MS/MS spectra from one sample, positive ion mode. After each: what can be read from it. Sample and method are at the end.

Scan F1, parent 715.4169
137.1319	23
169.0488	27
209.0802	29
299.1996	39
329.2106	44	C21H29O3+
359.2209	617
360.2248	113
367.1877	22
381.2028	999
382.2064	234
383.2092	37
Identity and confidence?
Best ion formula, uncertain: C42H60NaO8+. Confidence 0.67. Retention time: 11.8 min.

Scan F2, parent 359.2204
68.9968	38	C3HO2+
81.0695	49	C6H9+
93.0695	26	C7H9+
95.0851	89	C7H11+
105.0695	49	C8H9+
107.0851	72	C8H11+
109.1008	39	C8H13+
119.0850	56	C9H11+
121.1007	36	C9H13+
123.1163	40	C9H15+
129.0693	34	C10H9+
133.1007	28	C10H13+
137.1318	115
147.0799	51	C10H11O+
161.0589	29	C10H9O2+
163.0747	45	C10H11O2+
163.1477	31	C12H19+
169.0489	88	C8H9O4+
175.0748	76	C11H11O2+
177.1632	22
189.0906	20	C12H13O2+
207.0647	26	C11H11O4+
209.0803	69	C11H13O4+
235.0962	28	C13H15O4+
281.1897	22	C20H25O+ (loss of C2H6O3)
299.2000	110	C20H27O2+ (loss of C2H4O2)
300.2037	21
359.2213	999	C22H31O4+ (precursor)
Best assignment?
Likely formula C22H30O4 ([M+H]+, ion C22H31O4+). Confidence 0.86. Retention time: 11.8 min.

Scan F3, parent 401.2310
81.0692	64	C6H9+
95.0851	146	C7H11+
107.0846	64	C8H11+
109.1009	72	C8H13+
119.0846	86	C9H11+
121.1004	54	C9H13+
137.1318	157
151.0383	159	C8H7O3+
175.0754	59	C11H11O2+
175.1470	63	C13H19+
177.1634	66
179.0332	121	C9H7O4+
189.0537	65	C11H9O3+
189.1632	53	C14H21+
190.1709	60
191.0698	111	C11H11O3+
191.1790	61	C14H23+
211.0594	337	C10H11O5+
219.0650	73	C12H11O4+
227.0693	64	C14H11O3+
245.0800	53	C14H13O4+
249.0754	123	C13H13O5+
251.0906	337	C13H15O5+
277.1068	79	C15H17O5+
359.2214	999	C22H31O4+ (loss of C2H2O)
360.2257	118
399.2649	100
401.2315	727	C24H33O5+ (precursor)
What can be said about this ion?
Likely formula C24H32O5 ([M+H]+, ion C24H33O5+). Confidence 0.89. Retention time: 11.8 min.

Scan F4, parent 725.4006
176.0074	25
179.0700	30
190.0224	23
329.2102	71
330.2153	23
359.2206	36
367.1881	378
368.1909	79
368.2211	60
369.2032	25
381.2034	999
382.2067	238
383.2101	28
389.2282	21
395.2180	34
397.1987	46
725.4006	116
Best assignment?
Best ion formula, uncertain: C43H58NaO8+. This ion alone may not settle the call. Confidence 0.82. Retention time: 11.8 min.

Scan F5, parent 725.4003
176.0078	22
177.0154	22
179.0694	25
329.2115	77	C21H29O3+
330.2155	29
359.2221	37
367.1878	368
368.1917	77
368.2209	56
369.2022	32
381.2036	999
382.2076	202
383.2101	31
395.2202	46
397.1983	55
725.4040	120	C43H58NaO8+ (precursor)
Which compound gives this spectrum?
Best ion formula, uncertain: C43H58NaO8+. This ion alone may not settle the call. Confidence 0.78. Retention time: 11.8 min.

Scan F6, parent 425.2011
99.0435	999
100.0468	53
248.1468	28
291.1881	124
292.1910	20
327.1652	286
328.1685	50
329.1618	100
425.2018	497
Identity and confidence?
Formula candidates: C23H29N4O2S+ 0.10. Retention time: 11.9 min.

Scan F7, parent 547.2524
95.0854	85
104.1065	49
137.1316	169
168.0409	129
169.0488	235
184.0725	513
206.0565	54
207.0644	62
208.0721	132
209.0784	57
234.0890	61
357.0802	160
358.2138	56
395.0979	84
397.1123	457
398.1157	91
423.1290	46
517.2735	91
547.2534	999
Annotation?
Low-mass fragments fit 104.1065 C5H14NO+, 95.0854 C7H11+. Retention time: 12.0 min.

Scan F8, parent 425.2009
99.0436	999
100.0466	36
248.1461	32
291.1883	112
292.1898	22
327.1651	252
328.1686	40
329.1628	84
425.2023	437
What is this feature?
Formula candidates: C23H29N4O2S+ 0.17. Retention time: 12.0 min.

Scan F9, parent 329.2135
81.0695	107	C6H9+
95.0850	253	C7H11+
107.0850	70	C8H11+
109.1006	127	C8H13+
121.1006	106	C9H13+
123.0434	43	C7H7O2+
123.1161	73	C9H15+
133.0641	70	C9H9O+
137.1317	293
139.0383	999	C7H7O3+
140.0416	134
153.0538	120	C8H9O3+
159.0797	89	C11H11O+
161.0590	170	C10H9O2+
163.0383	115	C9H7O3+
177.0538	608	C10H9O3+
177.1624	131
178.0574	75
179.0695	992	C10H11O3+
180.0727	171
187.0747	109	C12H11O2+
191.0694	76	C11H11O3+
191.1783	112	C14H23+
205.0850	798	C12H13O3+
206.0884	103
233.1163	55	C14H17O3+ (loss of C7H12)
247.1320	47	C15H19O3+ (loss of C6H10)
329.2124	520	C21H29O3+ (precursor)
What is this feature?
Best ion formula, uncertain: C21H29O3+. This scan alone may not settle the call. Confidence 0.70. Retention time: 12.0 min.

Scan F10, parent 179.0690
77.0382	67	C6H5+
79.0539	52	C6H7+
91.0541	34	C7H7+ (loss of C3H4O3)
103.0538	181	C8H7+ (loss of C2H4O3)
104.0573	19
105.0328	17
105.0694	173	C8H9+ (loss of C2H2O3)
106.0727	17
115.0538	104	C9H7+ (loss of CH2O2 + H2O)
121.0642	21
121.1005	20
123.0433	237	C7H7O2+ (loss of C3H4O)
131.0488	51	C9H7O+ (loss of CH4O2)
133.0641	192	C9H9O+ (loss of CH2O2)
134.0676	20
139.0384	42	C7H7O3+ (loss of C3H4)
143.0480	45	C10H7O+ (loss of 2 H2O)
150.0306	22
151.0747	75	C9H11O2+ (loss of CO)
159.0435	19
161.0589	299	C10H9O2+ (loss of H2O)
162.0630	28
176.0465	18
177.0538	842
177.1627	29
179.0694	999	C10H11O3+ (precursor)
Which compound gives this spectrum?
Ion formula C10H11O3+; adduct and structure open. Confidence 1.00. Retention time: 12.0 min.

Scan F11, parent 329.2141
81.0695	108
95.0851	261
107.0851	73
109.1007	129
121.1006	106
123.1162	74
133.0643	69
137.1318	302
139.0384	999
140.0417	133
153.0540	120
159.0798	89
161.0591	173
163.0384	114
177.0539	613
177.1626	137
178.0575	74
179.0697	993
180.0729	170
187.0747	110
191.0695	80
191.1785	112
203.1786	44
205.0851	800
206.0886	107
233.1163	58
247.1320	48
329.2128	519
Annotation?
Low-mass fragments fit 123.1162 C9H15+, 121.1006 C9H13+, 109.1007 C8H13+, 107.0851 C8H11+, 95.0851 C7H11+, 81.0695 C6H9+. Retention time: 12.0 min.

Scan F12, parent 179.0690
77.0381	75	C6H5+
79.0536	50	C6H7+
91.0536	39	C7H7+ (loss of C3H4O3)
93.0694	18
103.0537	181	C8H7+ (loss of C2H4O3)
104.0573	18
105.0333	17
105.0695	187	C8H9+ (loss of C2H2O3)
106.0728	19
115.0537	97	C9H7+ (loss of CH2O2 + H2O)
121.0640	23
121.1007	17
123.0435	275	C7H7O2+ (loss of C3H4O)
124.0466	21
131.0485	57	C9H7O+ (loss of CH4O2)
133.0641	216	C9H9O+ (loss of CH2O2)
134.0678	19
139.0386	45	C7H7O3+ (loss of C3H4)
143.0484	45	C10H7O+ (loss of 2 H2O)
150.0301	26
151.0749	70	C9H11O2+ (loss of CO)
159.0443	19
161.0590	330	C10H9O2+ (loss of H2O)
162.0620	37
177.0539	857
177.1631	30
179.0694	999	C10H11O3+ (precursor)
What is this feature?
Ion formula C10H11O3+; adduct and structure open. Confidence 1.00. Retention time: 12.0 min.

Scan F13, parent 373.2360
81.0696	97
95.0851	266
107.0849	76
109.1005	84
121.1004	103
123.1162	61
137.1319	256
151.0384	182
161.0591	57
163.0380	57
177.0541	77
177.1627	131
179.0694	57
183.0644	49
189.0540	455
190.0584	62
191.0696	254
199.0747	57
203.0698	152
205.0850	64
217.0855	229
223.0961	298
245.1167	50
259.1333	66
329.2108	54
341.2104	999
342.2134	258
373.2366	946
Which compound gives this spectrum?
Precursor loses CH4O to 341.2104. Formula candidates: C23H33O4+ 0.61. Under C23H33O4+: assigned ions: 341.2104 C22H29O3+, 329.2108 C21H29O3+, 259.1333 C16H19O3+, 245.1167 C15H17O3+, 223.0961 C12H15O4+, 217.0855 C13H13O3+, 205.0850 C12H13O3+, 203.0698 C12H11O3+, 199.0747 C13H11O2+, 191.0696 C11H11O3+, 189.0540 C11H9O3+, 183.0644 C9H11O4+, 179.0694 C10H11O3+, 177.0541 C10H9O3+, 163.0380 C9H7O3+, 161.0591 C10H9O2+, 151.0384 C8H7O3+, 123.1162 C9H15+, 121.1004 C9H13+, 109.1005 C8H13+, 107.0849 C8H11+, 95.0851 C7H11+, 81.0696 C6H9+. Retention time: 12.1 min.

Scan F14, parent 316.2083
107.0848	114	C8H11+
109.1009	66	C8H13+
121.1012	49	C9H13+
124.0213	108	C6H6NS+
125.0277	46
126.0366	48	C6H8NS+
138.0365	219	C7H8NS+
166.0677	84	C9H12NS+
232.1151	215	C14H18NS+ (loss of C6H12)
233.1183	42
316.2082	999	C20H30NS+ (precursor)
What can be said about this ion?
Best ion formula, uncertain: C20H30NS+. Confidence 0.51. Retention time: 12.1 min.

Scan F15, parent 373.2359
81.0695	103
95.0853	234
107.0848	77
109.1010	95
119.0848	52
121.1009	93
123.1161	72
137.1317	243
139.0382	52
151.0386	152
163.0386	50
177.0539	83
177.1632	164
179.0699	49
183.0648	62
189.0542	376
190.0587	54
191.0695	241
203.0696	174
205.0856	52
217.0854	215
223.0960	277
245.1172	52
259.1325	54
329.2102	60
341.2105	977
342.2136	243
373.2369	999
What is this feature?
Precursor loses CH4O to 341.2105. Formula candidates: C23H33O4+ 0.62. Under C23H33O4+: peaks explained: 341.2105 C22H29O3+, 329.2102 C21H29O3+, 259.1325 C16H19O3+, 245.1172 C15H17O3+, 223.0960 C12H15O4+, 217.0854 C13H13O3+, 205.0856 C12H13O3+, 203.0696 C12H11O3+, 191.0695 C11H11O3+, 189.0542 C11H9O3+, 183.0648 C9H11O4+, 179.0699 C10H11O3+, 177.0539 C10H9O3+, 163.0386 C9H7O3+, 151.0386 C8H7O3+, 139.0382 C7H7O3+, 123.1161 C9H15+, 121.1009 C9H13+, 119.0848 C9H11+, 109.1010 C8H13+, 107.0848 C8H11+, 95.0853 C7H11+, 81.0695 C6H9+. Retention time: 12.2 min.

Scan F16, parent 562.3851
86.0961	79	C5H12N+
104.1065	454	C5H14NO+
124.9992	100	C2H6O4P+
184.0726	999	C5H15NO4P+
562.3865	806	C29H57NO7P+ (precursor)
Identity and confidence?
Probably LPC 21:2, C29H56NO7P, as [M+H]+. Confidence 0.79. Retention time: 12.2 min.

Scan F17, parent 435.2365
75.0440	121	C3H7O2+
95.0855	108	C7H11+
119.0850	83	C9H11+
127.0389	93	C6H7O3+
135.0799	386	C9H11O+
137.1315	159
159.0434	85	C10H7O2+
159.0648	213	C7H11O4+
163.0748	207	C10H11O2+
183.0281	88	C8H7O5+
191.0698	166	C11H11O3+
205.0848	107	C12H13O3+
215.0547	581	C9H11O6+
219.0640	131	C12H11O4+
223.0960	104	C12H15O4+
243.0495	90	C10H11O7+
251.0908	382	C13H15O5+
267.0861	182	C13H15O6+
279.0862	284	C14H15O6+
343.1902	88	C21H27O4+ (loss of C3H8O3)
353.1744	120	C22H25O4+ (loss of C2H10O3)
371.1847	351	C22H27O5+ (loss of C2H8O2)
372.1871	97
375.2163	224	C22H31O5+ (loss of C2H4O2)
385.2008	102	C23H29O5+ (loss of CH6O2)
403.2116	457	C23H31O6+ (loss of CH4O)
404.2143	119
435.2374	999	C24H35O7+ (precursor)
What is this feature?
Likely formula C24H34O7 ([M+H]+, ion C24H35O7+). Confidence 0.79. Retention time: 12.3 min.

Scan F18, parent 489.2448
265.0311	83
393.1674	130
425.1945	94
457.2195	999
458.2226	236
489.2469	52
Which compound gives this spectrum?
Precursor loses CH4O to 457.2195. Formula candidates: C25H38NaO8+ 0.31. Retention time: 12.3 min.

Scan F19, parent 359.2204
81.0693	42	C6H9+
95.0853	84	C7H11+
105.0698	29	C8H9+
107.0854	52	C8H11+
109.1009	40	C8H13+
119.0850	43	C9H11+
121.1005	42	C9H13+
123.0434	41	C7H7O2+
123.1164	38	C9H15+
133.1005	29	C10H13+
137.1319	107
147.0800	39	C10H11O+
163.0748	28	C10H11O2+
163.1476	27	C12H19+
169.0488	355	C8H9O4+
170.0528	25
175.0751	54	C11H11O2+
177.0538	28	C10H9O3+
177.1630	32
191.1789	25	C14H23+
207.0648	94	C11H11O4+
209.0802	306	C11H13O4+
210.0837	31
220.0722	24
235.0960	120	C13H15O4+
281.1901	24	C20H25O+ (loss of C2H6O3)
299.2000	71	C20H27O2+ (loss of C2H4O2)
359.2214	999	C22H31O4+ (precursor)
What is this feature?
Likely formula C22H30O4 ([M+H]+, ion C22H31O4+). Confidence 0.85. Retention time: 12.3 min.

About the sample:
Species: Ircinia (sponge)
Preparation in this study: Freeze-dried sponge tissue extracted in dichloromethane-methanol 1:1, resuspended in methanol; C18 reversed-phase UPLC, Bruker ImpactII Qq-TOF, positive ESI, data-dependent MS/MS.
Material: frozen sponge tissue
Extract: dichloromethane-methanol (1:1)
Method: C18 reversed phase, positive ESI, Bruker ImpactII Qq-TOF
Setting: Solomon Islands
Study: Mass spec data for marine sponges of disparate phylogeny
Keywords: Marine sponge, Natural products
